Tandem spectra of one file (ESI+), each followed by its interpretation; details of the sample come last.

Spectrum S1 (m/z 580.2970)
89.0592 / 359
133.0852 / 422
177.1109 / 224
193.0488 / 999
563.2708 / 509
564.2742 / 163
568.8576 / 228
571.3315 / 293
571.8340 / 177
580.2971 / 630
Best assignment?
Best ion formula, uncertain: C26H46NO13+. Eluted at 220 s.
Peak formulas, by exact mass: 89.0592 C4H9O2+; 133.0852 C6H13O3+; 177.1109 C8H17O4+; 193.0488 C10H9O4+; 580.2971 C26H46NO13+ precursor
Candidates for C26H42O13 [M+NH4]+, with the chance of each: O=C(O)c1ccccc1C(=O)OCCOCCOCCOCCOCCOCCOCCOCCOCCO (in silico): 17%; not listed: 83%

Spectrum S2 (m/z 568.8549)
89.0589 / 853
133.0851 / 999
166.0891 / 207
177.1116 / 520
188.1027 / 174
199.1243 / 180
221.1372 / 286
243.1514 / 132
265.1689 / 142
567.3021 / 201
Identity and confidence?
Small ions: 89.0589 C4H9O2+. Formula: undetermined. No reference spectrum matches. Eluted at 220 s.

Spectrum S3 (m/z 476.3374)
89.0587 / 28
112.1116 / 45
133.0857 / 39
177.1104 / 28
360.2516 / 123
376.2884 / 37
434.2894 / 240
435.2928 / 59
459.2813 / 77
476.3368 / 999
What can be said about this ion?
Best ion formula, uncertain: C28H46NO5+. The call may need more than this one scan. Eluted at 220 s.
Peak formulas, by exact mass: 360.2516 C22H34NO3+; 434.2894 C25H40NO5+; 476.3368 C28H46NO5+ precursor

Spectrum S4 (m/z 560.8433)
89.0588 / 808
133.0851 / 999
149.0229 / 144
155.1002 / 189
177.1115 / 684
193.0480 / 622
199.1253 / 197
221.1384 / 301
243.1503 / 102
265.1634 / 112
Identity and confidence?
Small ions: 89.0588 C4H9O2+. Formula: undetermined. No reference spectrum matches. Eluted at 221 s.

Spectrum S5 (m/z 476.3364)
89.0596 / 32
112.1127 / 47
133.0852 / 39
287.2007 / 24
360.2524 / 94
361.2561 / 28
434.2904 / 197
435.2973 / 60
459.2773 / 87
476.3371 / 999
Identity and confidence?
Best ion formula, uncertain: C28H46NO5+. The call may need more than this one scan. Eluted at 222 s.
Peak formulas, by exact mass: 287.2007 C19H27O2+; 360.2524 C22H34NO3+; 434.2904 C25H40NO5+; 435.2973 C25H41NO5+•; 476.3371 C28H46NO5+ precursor

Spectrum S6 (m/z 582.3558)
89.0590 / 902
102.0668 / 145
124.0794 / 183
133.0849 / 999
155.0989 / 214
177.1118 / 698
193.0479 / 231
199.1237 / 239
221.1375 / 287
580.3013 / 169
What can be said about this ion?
Small ions: 89.0590 C4H9O2+. Formula: undetermined. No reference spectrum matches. Eluted at 223 s.

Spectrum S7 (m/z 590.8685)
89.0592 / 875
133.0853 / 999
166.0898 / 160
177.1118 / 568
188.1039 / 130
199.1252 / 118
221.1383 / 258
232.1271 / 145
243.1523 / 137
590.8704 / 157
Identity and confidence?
Small ions: 89.0592 C4H9O2+. Formula: undetermined. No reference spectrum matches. Eluted at 223 s.

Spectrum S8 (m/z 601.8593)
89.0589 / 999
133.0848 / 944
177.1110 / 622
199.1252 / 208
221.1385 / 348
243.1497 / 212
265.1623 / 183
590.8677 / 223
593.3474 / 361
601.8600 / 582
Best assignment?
Small ions: 89.0589 C4H9O2+. Formula: undetermined. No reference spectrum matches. Eluted at 223 s.

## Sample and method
Species: Homo sapiens
MS platform: maXis impact HD
Study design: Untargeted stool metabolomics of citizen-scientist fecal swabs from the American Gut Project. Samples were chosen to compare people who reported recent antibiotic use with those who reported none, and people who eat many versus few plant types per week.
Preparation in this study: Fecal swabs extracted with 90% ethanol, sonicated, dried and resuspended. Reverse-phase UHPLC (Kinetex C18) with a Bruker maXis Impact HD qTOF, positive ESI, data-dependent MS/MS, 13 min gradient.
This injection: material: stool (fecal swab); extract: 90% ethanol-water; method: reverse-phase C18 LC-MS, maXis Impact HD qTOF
Data set: American Gut Phase 1 - Metabolomics
MassIVE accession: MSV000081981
